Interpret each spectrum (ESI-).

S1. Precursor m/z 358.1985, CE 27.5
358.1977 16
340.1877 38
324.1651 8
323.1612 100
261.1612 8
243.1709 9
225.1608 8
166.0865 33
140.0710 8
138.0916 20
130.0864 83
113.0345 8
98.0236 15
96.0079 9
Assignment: Precursor loses H2O to 340.1877, H2O + NH3 to 323.1612.

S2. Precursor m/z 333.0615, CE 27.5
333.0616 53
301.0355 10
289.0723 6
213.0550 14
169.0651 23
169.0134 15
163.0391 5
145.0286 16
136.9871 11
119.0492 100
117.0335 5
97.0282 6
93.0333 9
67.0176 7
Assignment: Ion C16H13O8-, likely [M-H]- of C16H14O8; structure open.

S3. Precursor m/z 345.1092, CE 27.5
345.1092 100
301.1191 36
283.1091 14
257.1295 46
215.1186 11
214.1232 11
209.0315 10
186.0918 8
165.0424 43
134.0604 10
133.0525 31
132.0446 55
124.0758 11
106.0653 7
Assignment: Precursor loses CO2 to 301.1191. Fragments with one fitting formula: 165.0424 C6H5N4O2-, 133.0525 C6H5N4-.

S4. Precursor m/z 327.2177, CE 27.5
327.2175 14 C18H31O5- (precursor)
309.2067 9 C18H29O4- loss of H2O
230.1472 6
229.1441 100 C12H21O4- loss of C6H10O
211.1336 6 C12H19O3- loss of C6H12O2
199.1334 6 C11H19O3- loss of C7H12O2
183.1385 6 C11H19O2- loss of C7H12O3
155.1432 3
Assignment: Ion C18H31O5-, likely [M-H]- of C18H32O5; structure open. Likely class: Fatty Acyls.

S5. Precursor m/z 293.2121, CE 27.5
293.2117 63 C18H29O3- (precursor)
275.2017 52 C18H27O2- loss of H2O
236.1044 9
221.1533 13
220.1460 6
210.1575 7
209.1541 100 C13H21O2- loss of C5H8O
193.1596 9 C13H21O- loss of C5H8O2
161.0444 5
136.0879 4
101.0232 4
89.0230 8
71.0125 12
59.0125 14
Assignment: Best ion formula, uncertain: C18H29O3-. The call may need more than this one scan.

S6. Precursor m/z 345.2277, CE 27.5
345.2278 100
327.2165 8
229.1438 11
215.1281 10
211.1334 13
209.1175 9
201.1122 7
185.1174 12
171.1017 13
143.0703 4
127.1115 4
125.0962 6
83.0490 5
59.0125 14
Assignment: The ion is C18H33O6-.

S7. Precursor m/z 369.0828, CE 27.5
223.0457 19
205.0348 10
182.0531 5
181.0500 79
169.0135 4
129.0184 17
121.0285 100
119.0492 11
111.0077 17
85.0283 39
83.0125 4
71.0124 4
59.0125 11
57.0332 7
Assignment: Not annotated.

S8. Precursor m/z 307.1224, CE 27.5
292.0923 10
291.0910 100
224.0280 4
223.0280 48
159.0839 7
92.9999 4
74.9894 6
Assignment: Tentative formulas, best first: C13H23O6S-, score 0.09.

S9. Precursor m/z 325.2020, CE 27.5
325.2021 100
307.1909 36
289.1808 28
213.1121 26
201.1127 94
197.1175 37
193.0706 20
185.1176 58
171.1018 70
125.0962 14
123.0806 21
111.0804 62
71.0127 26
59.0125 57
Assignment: Precursor loses 2 H2O to 289.1808.

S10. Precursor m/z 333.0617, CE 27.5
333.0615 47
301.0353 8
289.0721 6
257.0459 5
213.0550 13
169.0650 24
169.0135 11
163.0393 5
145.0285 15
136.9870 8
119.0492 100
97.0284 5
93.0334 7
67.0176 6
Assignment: Ion C16H13O8-, likely [M-H]- of C16H14O8; structure open.

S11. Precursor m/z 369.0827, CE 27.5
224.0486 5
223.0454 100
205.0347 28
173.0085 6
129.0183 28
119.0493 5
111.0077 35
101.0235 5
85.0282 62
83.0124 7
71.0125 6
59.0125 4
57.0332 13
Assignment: No confident match or formula.

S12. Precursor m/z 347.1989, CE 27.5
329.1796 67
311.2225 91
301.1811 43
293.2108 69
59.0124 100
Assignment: Best ion formula, uncertain: C18H32ClO4-.

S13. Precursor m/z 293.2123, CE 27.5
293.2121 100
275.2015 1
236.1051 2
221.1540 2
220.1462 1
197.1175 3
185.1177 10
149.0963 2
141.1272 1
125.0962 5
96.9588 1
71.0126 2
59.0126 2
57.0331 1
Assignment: Precursor loses H2O to 275.2015.

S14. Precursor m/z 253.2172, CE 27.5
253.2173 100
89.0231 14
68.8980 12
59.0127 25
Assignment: Best ion formula, uncertain: C16H29O2-.

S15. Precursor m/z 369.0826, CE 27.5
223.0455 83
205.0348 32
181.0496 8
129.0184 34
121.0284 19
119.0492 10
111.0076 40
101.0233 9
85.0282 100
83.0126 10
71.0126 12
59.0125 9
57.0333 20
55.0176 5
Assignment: Unknown.

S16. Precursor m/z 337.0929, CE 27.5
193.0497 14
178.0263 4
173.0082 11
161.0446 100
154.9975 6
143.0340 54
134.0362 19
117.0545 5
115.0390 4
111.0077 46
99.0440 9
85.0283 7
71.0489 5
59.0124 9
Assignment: Unknown.

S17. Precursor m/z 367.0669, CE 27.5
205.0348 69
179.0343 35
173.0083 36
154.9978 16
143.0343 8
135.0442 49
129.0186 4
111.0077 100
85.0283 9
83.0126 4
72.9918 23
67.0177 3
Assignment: The ion is C16H15O10-.

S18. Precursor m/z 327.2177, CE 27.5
327.2176 100 C18H31O5- (precursor)
309.2066 5 C18H29O4- loss of H2O
291.1964 5 C18H27O3- loss of 2 H2O
284.1948 2
283.1914 40 C16H27O4- loss of C2H4O
273.1858 2 C18H25O2- loss of 3 H2O
265.1805 17 C16H25O3- loss of C2H6O2
251.1660 3 C15H23O3- loss of C3H8O2
237.1852 5
225.1491 19 C13H21O3- loss of C5H10O2
197.1548 3 C12H21O2- loss of C6H10O3
197.1176 4 C11H17O3- loss of C7H14O2
163.0390 3
119.0492 6
Assignment: Tentatively 9-epi-9-F1t-PhytoP, CCC1C(O)CC(O)C1C=CC(O)CCCCCCCC(=O)O or a related isomer (C18H32O5, [M-H]-). Likely class: Fatty Acyls.
Chance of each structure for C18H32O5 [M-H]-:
- 9-epi-9-F1t-PhytoP, CCC1C(O)CC(O)C1C=CC(O)CCCCCCCC(=O)O 0.07
- 16-epi-16-F1t-PhytoP, CCC(O)C=CC1C(O)CC(O)C1CCCCCCCC(=O)O 0.04
- CC=CC(O)CCC1C(O)CC(O)C1CCCCCCC(=O)O 0.03
- something else 0.86

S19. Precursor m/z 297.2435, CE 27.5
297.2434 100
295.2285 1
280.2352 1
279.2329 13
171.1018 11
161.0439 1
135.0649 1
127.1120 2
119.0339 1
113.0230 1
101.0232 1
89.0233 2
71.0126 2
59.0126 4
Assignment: The ion is C18H33O3-.

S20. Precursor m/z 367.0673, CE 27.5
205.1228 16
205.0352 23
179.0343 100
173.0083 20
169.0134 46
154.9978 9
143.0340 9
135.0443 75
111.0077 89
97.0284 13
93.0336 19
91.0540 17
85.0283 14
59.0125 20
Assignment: Tentatively COC(=O)CC(C(=O)O)C(OC(=O)C=Cc1ccc(O)c(O)c1)C(=O)O or a related isomer (C16H16O10, [M-H]-).

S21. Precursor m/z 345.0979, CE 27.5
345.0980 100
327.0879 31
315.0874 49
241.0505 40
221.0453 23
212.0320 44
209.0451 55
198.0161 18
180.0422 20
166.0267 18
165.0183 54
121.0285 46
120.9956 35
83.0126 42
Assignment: Precursor loses H2O to 327.0879, CH2O to 315.0874.

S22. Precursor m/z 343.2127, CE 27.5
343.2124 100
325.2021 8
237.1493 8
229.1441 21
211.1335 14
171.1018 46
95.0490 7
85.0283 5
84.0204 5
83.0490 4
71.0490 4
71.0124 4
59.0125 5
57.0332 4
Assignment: The ion at 171.1018 would be the monomer if this is a proton-bound dimer. Precursor loses H2O to 325.2021.

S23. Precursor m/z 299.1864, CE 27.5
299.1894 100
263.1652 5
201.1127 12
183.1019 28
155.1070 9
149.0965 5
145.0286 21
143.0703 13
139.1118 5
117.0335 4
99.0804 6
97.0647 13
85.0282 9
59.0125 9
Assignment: Precursor loses 2 H2O to 263.1652.

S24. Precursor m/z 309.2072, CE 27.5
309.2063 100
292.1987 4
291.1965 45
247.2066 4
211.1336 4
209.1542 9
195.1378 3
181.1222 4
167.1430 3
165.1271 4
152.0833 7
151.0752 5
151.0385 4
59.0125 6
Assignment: Precursor loses H2O to 291.1965. Tentative formulas, best first: C18H29O4-, score 0.95. Under C18H29O4-: main product ions: 291.1965 C18H27O3-, 247.2066 C17H27O-, 211.1336 C12H19O3-, 209.1542 C13H21O2-.

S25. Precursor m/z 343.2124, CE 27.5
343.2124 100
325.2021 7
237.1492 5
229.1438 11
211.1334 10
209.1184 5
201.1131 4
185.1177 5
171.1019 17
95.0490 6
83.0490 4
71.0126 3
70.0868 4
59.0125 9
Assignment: The ion at 171.1019 would be the monomer if this is a proton-bound dimer. Precursor loses H2O to 325.2021.

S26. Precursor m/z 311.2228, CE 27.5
311.2227 100 C18H31O4- (precursor)
293.2125 9 C18H29O3- loss of H2O
275.2011 4 C18H27O2- loss of 2 H2O
235.1696 5
224.1728 3
223.1698 52 C14H23O2- loss of C4H8O2
87.0439 20
85.0281 3
59.0124 2
57.0332 8
Assignment: Best ion formula, uncertain: C18H31O4-. The call may need more than this one scan.

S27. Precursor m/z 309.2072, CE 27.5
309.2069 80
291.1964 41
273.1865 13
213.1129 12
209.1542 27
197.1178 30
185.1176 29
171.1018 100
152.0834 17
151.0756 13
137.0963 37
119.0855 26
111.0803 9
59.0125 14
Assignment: Precursor loses H2O to 291.1964, 2 H2O to 273.1865.

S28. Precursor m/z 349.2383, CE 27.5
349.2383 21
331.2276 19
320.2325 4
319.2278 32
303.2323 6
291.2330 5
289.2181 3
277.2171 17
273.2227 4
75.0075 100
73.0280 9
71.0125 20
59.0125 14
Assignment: Precursor loses H2O to 331.2276, CH2O to 319.2278.

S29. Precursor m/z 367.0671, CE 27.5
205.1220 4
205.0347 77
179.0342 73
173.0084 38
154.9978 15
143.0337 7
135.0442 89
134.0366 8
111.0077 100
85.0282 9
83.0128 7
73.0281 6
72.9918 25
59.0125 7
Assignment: The ion is C16H15O10-.

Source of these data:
Organism listed for the study: Polygonatum cyrtonema
Instrument: Q Exactive
Study: Reference metabolome of Polygonatum cyrtonema, several tissues, redundant spectra removed
